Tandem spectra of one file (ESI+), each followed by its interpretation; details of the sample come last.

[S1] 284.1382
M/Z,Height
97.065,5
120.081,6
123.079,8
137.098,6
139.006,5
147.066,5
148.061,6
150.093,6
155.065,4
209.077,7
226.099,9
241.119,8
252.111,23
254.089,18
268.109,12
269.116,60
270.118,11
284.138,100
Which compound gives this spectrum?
Mass differences fit CH4O to 252.111. It comes off at 3.3 min.

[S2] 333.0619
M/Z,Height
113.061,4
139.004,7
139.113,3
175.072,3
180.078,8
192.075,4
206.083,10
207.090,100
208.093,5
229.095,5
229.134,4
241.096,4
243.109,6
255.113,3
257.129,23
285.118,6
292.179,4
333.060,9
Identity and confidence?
The ion is C12H14N4NaO4S+. This ion alone may not settle the call. It comes off at 4.4 min.

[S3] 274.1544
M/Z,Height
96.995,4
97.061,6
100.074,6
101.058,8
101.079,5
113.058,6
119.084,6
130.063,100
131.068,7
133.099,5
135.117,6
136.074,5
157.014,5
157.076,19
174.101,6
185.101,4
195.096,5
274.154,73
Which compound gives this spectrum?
Ion formula probably C15H20N3O2+. Confidence 0.56. It comes off at 3.2 min.

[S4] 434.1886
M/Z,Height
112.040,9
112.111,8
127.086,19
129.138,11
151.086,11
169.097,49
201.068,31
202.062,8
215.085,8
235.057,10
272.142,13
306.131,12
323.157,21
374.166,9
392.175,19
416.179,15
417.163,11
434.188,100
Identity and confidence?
Mass differences fit C2H2O to 392.175, C2H4O2 to 374.166. Small ions: 127.086 C6H11N2O+, 112.111 C7H14N+. It comes off at 0.4 min.

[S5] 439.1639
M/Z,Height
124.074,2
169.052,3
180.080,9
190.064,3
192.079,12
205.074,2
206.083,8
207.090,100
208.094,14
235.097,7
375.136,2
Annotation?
Tentatively CC(O)CCc1nc(Cl)c(CO)n1Cc1ccc(-c2ccccc2-c2nn[nH]n2)cc1 or a related isomer (C22H23ClN6O2, [M+H]+). Confidence 0.52. It comes off at 4.5 min.
Candidates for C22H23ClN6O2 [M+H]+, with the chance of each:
  CC(O)CCc1nc(Cl)c(CO)n1Cc1ccc(-c2ccccc2-c2nn[nH]n2)cc1: 0.41
  CCCC(O)c1nc(Cl)c(CO)n1Cc1ccc(-c2ccccc2-c2nn[nH]n2)cc1: 0.06
  none of these: 0.53

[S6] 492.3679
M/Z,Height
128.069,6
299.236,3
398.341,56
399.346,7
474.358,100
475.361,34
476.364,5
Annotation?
Ion formula probably C29H50NO5+. This scan alone may not settle the call. It comes off at 4.6 min.

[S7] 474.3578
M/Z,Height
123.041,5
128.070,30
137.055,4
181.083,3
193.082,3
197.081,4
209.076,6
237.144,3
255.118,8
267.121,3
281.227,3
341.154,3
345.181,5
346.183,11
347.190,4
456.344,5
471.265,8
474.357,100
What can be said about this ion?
Mass differences fit H2O to 456.344. Small ions: 128.070 C6H10NO2+. It comes off at 4.5 min.

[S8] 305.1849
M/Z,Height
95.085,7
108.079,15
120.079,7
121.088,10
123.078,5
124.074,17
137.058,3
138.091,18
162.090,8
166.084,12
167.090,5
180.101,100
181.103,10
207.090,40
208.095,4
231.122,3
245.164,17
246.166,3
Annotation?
The ion is C17H25N2O3+. It comes off at 4.2 min.

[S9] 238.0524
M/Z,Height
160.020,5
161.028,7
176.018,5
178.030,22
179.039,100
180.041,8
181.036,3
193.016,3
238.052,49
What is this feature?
Tentative formulas, best first: C11H12NO3S+ (score 0.66, explains 60%). The first would be C11H11NO3S as [M+H]+. Mass differences fit C2H4O2 to 178.030. It comes off at 4.0 min.

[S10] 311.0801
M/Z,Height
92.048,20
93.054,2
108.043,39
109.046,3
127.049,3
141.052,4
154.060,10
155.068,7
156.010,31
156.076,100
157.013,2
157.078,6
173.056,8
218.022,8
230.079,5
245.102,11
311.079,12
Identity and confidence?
Likely Sulfadimethoxine, COc1cc(NS(=O)(=O)c2ccc(N)cc2)nc(OC)n1 (C12H14N4O4S, [M+H]+). Class: Benzene and substituted derivatives. Confidence 0.79. It comes off at 4.4 min.
Candidates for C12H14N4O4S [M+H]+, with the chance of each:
  Sulfadimethoxine, COc1cc(NS(=O)(=O)c2ccc(N)cc2)nc(OC)n1: 0.79
  sulphamoprine, COc1cc(OC)nc(NS(=O)(=O)c2ccc(N)cc2)n1: 0.09
  Sulfadoxine, COc1ncnc(NS(=O)(=O)c2ccc(N)cc2)c1OC: 0.05
  none of these: 0.07

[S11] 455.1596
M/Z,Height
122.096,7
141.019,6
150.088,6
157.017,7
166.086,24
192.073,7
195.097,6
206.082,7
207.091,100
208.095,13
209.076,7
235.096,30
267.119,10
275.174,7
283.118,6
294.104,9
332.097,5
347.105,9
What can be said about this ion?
Likely formula C22H23ClN6O3 ([M+H]+, ion C22H24ClN6O3+). Class: Azoles. This scan alone may not settle the call. Confidence 0.78. It comes off at 4.4 min.
Candidates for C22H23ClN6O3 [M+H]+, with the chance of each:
  CC(O)CC(O)c1nc(Cl)c(CO)n1Cc1ccc(-c2ccccc2-c2nn[nH]n2)cc1 (in silico): 0.12
  none of these: 0.88

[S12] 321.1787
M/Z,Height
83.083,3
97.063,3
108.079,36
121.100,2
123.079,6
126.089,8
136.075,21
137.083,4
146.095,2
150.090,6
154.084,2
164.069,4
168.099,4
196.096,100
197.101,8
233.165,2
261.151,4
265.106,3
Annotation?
Small ions: 150.090 C9H12NO+. It comes off at 4.0 min.

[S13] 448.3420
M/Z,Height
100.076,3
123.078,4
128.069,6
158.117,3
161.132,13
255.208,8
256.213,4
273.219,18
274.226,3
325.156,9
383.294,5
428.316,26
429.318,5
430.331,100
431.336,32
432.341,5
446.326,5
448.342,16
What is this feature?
The ion is C27H46NO4+. This scan alone may not settle the call. It comes off at 4.6 min.

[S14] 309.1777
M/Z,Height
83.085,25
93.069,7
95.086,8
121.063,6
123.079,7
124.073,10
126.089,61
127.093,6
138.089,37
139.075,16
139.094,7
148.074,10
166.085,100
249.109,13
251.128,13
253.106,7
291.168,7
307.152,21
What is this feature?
Small ions: 139.075 C8H11O2+, 93.069 C7H9+, 83.085 C6H11+. It comes off at 4.1 min.

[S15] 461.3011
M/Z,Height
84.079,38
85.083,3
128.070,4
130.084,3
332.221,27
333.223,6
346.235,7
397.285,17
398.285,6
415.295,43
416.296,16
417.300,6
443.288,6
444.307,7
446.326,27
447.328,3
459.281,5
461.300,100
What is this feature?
Ion formula probably C26H41N2O5+. This scan alone may not settle the call. It comes off at 3.9 min.

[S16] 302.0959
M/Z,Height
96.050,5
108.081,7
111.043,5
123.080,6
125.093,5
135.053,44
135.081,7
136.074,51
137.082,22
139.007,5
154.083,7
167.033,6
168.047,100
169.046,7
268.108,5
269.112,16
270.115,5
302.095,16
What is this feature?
Fragment formulas: 168.047 C8H10NOS+, 136.074 C8H10NO+. [M+H]+ of C15H15N3O2S; best candidate, uncertain: Cc1c[nH]c(CSc2nc3ccc(O)cc3[nH]2)c(C)c1=O. Class: Benzimidazoles. Confidence 0.56. It comes off at 2.1 min.
Candidates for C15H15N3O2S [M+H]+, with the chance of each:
  Cc1c[nH]c(CSc2nc3ccc(O)cc3[nH]2)c(C)c1=O: 0.56
  COc1ccnc(CSc2nc3c(O)cccc3[nH]2)c1C (in silico): 0.04
  none of these: 0.40

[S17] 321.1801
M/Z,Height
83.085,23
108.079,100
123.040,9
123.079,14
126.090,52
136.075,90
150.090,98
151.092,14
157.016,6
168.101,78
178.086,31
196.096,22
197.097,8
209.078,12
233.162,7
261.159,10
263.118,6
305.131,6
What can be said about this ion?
Assigned ions: 150.090 C9H12NO+, 108.079 C7H10N+. Likely formula C17H24N2O4 ([M+H]+, ion C17H25N2O4+). Confidence 0.88. It comes off at 4.5 min.

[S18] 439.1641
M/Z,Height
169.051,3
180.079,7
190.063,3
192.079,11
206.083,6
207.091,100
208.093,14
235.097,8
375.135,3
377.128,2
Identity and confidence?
Main product ions: 207.091 C14H11N2+, 192.079 C14H10N+. Tentatively CC(O)CCc1nc(Cl)c(CO)n1Cc1ccc(-c2ccccc2-c2nn[nH]n2)cc1 or a related isomer (C22H23ClN6O2, [M+H]+). Confidence 0.52. It comes off at 4.4 min.
Candidates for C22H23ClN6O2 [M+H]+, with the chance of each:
  CC(O)CCc1nc(Cl)c(CO)n1Cc1ccc(-c2ccccc2-c2nn[nH]n2)cc1: 0.41
  CCCC(O)c1nc(Cl)c(CO)n1Cc1ccc(-c2ccccc2-c2nn[nH]n2)cc1: 0.06
  none of these: 0.53

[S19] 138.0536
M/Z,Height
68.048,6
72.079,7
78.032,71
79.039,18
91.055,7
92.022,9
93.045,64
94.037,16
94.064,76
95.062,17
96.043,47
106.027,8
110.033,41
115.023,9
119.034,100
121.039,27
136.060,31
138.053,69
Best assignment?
Mass differences fit C2H2O to 96.043, CO2 to 94.064, C2H4O2 to 78.032. Small ions: 79.039 C2H7O3+. It comes off at 0.3 min.

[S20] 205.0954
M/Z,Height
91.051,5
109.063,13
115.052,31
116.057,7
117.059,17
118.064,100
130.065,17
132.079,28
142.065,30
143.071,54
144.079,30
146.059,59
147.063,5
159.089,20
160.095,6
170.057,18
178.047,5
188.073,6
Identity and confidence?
Mass differences fit H2O + NH3 to 170.057, CH2O2 to 159.089. Small ions: 144.079 C10H10N+, 132.079 C9H10N+, 118.064 C8H8N+. It comes off at 1.0 min.

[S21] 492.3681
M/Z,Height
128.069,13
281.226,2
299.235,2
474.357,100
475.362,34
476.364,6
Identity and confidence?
Ion formula probably C29H50NO5+. This scan alone may not settle the call. It comes off at 4.5 min.

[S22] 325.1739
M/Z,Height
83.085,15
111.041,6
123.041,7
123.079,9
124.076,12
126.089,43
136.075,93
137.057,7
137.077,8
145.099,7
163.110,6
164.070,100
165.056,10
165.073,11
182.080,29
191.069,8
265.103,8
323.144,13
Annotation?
Ion formula probably C16H25N2O5+. The call may need more than this one scan. Confidence 0.53. It comes off at 3.7 min.

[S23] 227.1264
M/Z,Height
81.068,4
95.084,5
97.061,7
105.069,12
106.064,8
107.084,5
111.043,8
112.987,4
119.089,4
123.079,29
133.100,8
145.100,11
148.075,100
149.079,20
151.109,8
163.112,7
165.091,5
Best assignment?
Small ions: 133.100 C10H13+, 106.064 C7H8N+, 105.069 C8H9+. It comes off at 3.5 min.

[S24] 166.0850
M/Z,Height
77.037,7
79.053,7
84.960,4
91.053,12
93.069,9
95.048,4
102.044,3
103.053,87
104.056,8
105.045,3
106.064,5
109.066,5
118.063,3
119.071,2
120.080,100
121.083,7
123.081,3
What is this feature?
Mass differences fit CH2O2 to 120.080, C2H5NO2 to 91.053. Small ions: 120.080 C8H10N+, 103.053 C8H7+, 93.069 C7H9+. Commonly read as 120.080 (phenylalanine immonium), though other structures fit. It comes off at 0.5 min.

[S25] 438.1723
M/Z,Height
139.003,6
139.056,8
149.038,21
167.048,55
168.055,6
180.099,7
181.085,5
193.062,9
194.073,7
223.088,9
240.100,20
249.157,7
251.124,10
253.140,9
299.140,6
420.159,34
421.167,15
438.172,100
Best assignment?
Mass differences fit H2O to 420.159. It comes off at 4.0 min.

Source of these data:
Source given for the study: Homo sapiens
MS platform: maXis
Method: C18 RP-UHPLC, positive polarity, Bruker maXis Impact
Extract: ethanol
Study: CIAO C18-LC-MS/MS Positive Polarity
Tags: fecal, plasma, food
